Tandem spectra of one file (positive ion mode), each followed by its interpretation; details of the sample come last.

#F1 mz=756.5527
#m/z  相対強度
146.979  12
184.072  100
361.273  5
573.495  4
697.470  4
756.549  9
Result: Ion C42H79NO8P+, likely [M+H]+ of C42H78NO8P; structure open. Likely class: Glycerophospholipids. Eluted at 12.4 min.
Peaks: 361.273 C23H37O3+ | 573.495 C34H70O4P+ loss of C8H9NO4

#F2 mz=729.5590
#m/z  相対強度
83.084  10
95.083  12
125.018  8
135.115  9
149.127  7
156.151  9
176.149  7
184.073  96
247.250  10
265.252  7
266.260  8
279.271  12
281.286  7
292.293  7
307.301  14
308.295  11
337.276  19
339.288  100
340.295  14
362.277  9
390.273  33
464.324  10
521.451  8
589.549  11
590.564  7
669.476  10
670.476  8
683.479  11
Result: Tentative composition C41H79NO7P+. The selected precursor is its M+1 isotope peak. Eluted at 12.6 min.

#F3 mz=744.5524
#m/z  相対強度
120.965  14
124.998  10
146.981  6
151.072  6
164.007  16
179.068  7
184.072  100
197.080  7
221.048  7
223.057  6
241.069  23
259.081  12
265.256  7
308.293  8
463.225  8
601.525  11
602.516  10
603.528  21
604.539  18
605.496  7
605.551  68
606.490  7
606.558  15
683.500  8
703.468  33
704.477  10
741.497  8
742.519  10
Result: Composition C41H79NO8P+; not identified further. Eluted at 12.6 min.

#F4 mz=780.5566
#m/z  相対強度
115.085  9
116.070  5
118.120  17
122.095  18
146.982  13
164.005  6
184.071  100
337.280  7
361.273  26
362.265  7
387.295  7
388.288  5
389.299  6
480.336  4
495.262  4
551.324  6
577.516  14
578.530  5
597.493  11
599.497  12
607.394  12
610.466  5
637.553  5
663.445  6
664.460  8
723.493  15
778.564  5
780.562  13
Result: A weak lead: PC 36:5, C44H78NO8P, [M+H]+. A better scan would help confirm this. Eluted at 13.0 min.
Peaks: 116.070 C5H10NO2+ | 122.095 C8H12N+ | 146.982 C4H4O4P+ | 362.265 C22H36NO3+ | 577.516 C37H69O4+ | 597.493 C36H70O4P+ loss of C8H9NO4 | 599.497 C39H67O4+ loss of C5H12NO4P | 607.394 C34H58NO6P+• | 637.553 C43H73O3+ loss of CH6NO5P | 663.445 C42H64O4P+ loss of C2H15NO4 | 723.493 C41H72O8P+ loss of C3H7N

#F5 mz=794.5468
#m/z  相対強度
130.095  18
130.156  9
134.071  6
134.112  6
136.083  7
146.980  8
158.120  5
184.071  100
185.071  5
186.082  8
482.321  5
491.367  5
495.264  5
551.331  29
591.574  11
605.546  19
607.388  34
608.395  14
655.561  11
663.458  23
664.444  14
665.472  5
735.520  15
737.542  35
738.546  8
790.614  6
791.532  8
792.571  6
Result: Tentative composition C43H82KNO7P+. This ion alone may not settle the call. Eluted at 13.0 min.
Peaks: 605.546 C39H73O4+ loss of C4H9KNO3P | 607.388 C33H61KO5P+ loss of C10H21NO2 | 664.444 C36H68KNO5P+ loss of C7H14O2 | 737.542 C43H78O7P+ loss of H4KN

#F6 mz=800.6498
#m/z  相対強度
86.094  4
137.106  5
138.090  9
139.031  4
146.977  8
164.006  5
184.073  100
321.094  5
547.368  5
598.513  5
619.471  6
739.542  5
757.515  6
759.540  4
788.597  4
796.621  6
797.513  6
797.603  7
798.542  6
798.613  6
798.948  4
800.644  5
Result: Probably PC O-38:2, C46H90NO7P, as [M+H]+. Eluted at 13.0 min.
Peaks: 138.090 C8H12NO+ | 800.644 C46H91NO7P+ (precursor)

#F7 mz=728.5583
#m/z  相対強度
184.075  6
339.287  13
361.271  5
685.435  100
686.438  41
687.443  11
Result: Tentative composition C41H79NO7P+. Much of the strong signal is not assigned to this ion. Eluted at 13.0 min.

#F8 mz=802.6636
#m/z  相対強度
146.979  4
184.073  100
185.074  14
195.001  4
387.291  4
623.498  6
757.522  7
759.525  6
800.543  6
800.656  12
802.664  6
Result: A weak lead: PC O-38:1, C46H92NO7P, [M+H]+. Eluted at 13.1 min.
Peaks: 623.498 C34H72O7P+ loss of C12H21N | 802.664 C46H93NO7P+ (precursor)

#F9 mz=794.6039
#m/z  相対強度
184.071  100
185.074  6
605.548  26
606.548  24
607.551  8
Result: A weak lead: PC O-38:5, C46H84NO7P, [M+H]+. A better scan would help confirm this. Eluted at 13.3 min.
Peaks: 605.548 C39H73O4+ loss of C7H12NO3P

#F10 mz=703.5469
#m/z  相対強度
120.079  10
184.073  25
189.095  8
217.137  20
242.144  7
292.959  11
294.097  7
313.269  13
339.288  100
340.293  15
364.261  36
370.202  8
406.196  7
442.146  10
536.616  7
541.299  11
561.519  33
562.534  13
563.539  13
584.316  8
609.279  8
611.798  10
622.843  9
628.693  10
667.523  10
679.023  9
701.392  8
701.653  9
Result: Tentative composition C39H77NO7P+. The selected precursor is its M+1 isotope peak. Eluted at 13.5 min.

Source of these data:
Organism or sample type: Homo sapiens
MS platform: maXis
Material: sputum
Extract: ethyl acetate and methanol
Clinical group: cystic fibrosis
Method: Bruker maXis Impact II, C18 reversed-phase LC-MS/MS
Title: Longitudinal CF Sputum Samples
Keywords: Cystic Fibrosis
Repository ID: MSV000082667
